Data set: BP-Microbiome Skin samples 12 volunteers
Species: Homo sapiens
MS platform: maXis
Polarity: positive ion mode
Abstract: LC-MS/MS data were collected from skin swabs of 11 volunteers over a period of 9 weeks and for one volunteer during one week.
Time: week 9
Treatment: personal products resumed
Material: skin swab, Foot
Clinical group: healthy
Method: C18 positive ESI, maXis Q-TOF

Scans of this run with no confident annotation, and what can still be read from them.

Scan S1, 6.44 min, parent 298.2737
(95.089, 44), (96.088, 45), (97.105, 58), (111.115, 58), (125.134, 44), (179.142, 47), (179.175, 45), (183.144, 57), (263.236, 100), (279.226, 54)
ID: Neutral losses: H2O + NH3 to 263.236. Ion formula probably C18H36NO2+. Some main peaks are unassigned, so the spectrum may be mixed.

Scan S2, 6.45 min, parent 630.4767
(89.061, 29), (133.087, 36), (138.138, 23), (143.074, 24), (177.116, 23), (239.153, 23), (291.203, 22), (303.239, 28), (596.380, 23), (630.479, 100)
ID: Ion formula probably C31H68NO11+. The call may need more than this one scan.

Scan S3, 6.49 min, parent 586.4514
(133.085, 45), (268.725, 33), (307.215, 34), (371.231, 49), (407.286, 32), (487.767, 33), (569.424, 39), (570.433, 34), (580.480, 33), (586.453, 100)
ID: Neutral losses: NH3 to 569.424. Ion formula probably C29H64NO10+. The call may need more than this one scan.

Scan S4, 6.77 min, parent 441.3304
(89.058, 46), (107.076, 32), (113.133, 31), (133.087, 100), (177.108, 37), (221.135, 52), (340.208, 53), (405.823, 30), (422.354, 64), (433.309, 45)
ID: Fragments with one fitting formula: 113.133 C8H17+, 89.058 C4H9O2+. Commonly read as 89.058 (polyethylene glycol unit), though other structures fit. No confident formula. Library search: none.

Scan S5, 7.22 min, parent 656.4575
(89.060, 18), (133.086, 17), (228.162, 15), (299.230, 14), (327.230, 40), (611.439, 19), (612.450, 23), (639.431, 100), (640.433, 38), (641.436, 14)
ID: Neutral losses: NH3 to 639.431, CH3NO to 611.439. Ion formula probably C32H66NO12+. The call may need more than this one scan. (p = 0.53).
Candidates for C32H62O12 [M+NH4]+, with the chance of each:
CCCCCCCC(=O)OCCOCCOCCOCCOCCOCCOCCOCCOCCOC(=O)CCCCC: 0.19
CCCCCC(=O)OCCOCCOCCOCCOCCOCCOCCOCCOCCOC(=O)C(CC)CCCC: 0.08
not listed: 0.73

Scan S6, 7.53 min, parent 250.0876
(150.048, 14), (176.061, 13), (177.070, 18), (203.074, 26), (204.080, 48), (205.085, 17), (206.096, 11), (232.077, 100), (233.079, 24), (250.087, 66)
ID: Neutral losses: H2O to 232.077, CO2 to 206.096. Likely formula C16H11NO2 ([M+H]+, ion C16H12NO2+). This scan alone may not settle the call. (p = 0.79).
Candidates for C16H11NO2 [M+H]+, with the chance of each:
2-Cyano-3,3-diphenylacrylic acid, N#CC(C(=O)O)=C(c1ccccc1)c1ccccc1: 0.15
not listed: 0.85

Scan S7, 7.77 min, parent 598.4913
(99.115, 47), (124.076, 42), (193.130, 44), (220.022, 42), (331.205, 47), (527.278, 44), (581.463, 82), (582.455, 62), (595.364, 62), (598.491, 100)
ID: Neutral losses: NH3 to 581.463. Ion formula probably C31H68NO9+. This scan alone may not settle the call.

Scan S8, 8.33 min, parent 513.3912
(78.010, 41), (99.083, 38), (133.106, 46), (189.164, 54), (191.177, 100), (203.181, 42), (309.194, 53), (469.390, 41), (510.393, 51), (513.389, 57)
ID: Ion formula probably C33H53O4+. This scan alone may not settle the call. Some main peaks are unassigned, so the spectrum may be mixed.

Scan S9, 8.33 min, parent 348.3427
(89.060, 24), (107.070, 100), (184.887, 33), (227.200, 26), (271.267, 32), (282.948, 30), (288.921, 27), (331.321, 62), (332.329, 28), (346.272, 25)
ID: Fragments with one fitting formula: 107.070 C4H11O3+, 89.060 C4H9O2+. Commonly read as 89.060 (polyethylene glycol unit), though other structures fit. No confident formula. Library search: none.

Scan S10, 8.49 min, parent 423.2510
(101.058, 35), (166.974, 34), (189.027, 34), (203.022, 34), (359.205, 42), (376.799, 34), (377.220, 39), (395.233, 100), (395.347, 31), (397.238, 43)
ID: No confident formula. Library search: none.

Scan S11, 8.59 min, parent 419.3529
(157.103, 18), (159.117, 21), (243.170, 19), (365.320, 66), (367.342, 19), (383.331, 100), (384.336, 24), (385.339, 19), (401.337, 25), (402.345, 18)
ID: Neutral losses: 2 H2O to 383.331, 3 H2O to 365.320. The ion is C27H47O3+. Some main peaks are unassigned, so the spectrum may be mixed.

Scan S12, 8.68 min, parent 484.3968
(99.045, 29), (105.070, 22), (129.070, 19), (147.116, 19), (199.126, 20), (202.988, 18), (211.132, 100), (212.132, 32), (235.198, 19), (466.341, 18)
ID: Fragments with one fitting formula: 129.070 C10H9+. No confident formula. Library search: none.

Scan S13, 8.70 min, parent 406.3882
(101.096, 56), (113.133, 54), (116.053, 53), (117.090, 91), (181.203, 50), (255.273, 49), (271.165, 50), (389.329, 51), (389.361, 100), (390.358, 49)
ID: Neutral losses: NH3 to 389.361. The ion is C23H52NO4+. This scan alone may not settle the call. Some main peaks are unassigned, so the spectrum may be mixed.

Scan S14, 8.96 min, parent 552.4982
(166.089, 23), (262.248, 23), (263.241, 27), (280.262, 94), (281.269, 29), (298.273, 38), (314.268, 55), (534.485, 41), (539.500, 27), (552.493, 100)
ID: Neutral losses: H2O to 534.485. Ion formula probably C34H66NO4+. Some main peaks are unassigned, so the spectrum may be mixed.

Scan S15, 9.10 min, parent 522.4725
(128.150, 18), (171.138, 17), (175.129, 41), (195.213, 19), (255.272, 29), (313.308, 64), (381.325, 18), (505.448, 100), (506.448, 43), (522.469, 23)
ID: Neutral losses: NH3 to 505.448. No confident formula. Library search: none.

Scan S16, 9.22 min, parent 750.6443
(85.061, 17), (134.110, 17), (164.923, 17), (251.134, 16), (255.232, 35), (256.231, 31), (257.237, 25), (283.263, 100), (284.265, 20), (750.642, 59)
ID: No confident formula. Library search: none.

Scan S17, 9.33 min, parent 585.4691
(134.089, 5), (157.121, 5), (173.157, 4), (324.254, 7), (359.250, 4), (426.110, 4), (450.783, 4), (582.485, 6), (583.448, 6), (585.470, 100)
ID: The ion is C32H66NaO7+. Another ion of the same compound would help confirm this.

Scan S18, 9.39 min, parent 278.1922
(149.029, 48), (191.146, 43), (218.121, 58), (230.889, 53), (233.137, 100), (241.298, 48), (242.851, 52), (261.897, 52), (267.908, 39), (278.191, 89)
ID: Ion formula probably C20H24N+. This scan alone may not settle the call. Some main peaks are unassigned, so the spectrum may be mixed.

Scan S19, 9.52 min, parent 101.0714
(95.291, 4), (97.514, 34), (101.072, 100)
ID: Ion formula probably C4H9N2O+. This scan alone may not settle the call.

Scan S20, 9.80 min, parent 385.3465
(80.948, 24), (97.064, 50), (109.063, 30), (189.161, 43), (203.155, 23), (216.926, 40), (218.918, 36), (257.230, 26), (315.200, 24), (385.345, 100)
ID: Ion formula probably C27H45O+. Some main peaks are unassigned, so the spectrum may be mixed.

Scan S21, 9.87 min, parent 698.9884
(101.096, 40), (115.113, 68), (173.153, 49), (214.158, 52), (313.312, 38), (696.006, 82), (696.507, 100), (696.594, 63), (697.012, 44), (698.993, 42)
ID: Fragments with one fitting formula: 115.113 C7H15O+. No confident formula. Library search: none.

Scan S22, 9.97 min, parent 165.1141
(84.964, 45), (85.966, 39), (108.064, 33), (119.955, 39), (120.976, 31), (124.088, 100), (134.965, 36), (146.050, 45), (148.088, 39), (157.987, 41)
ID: Neutral losses: NH3 to 148.088. Ion formula probably C8H13N4+. This scan alone may not settle the call. Some main peaks are unassigned, so the spectrum may be mixed.
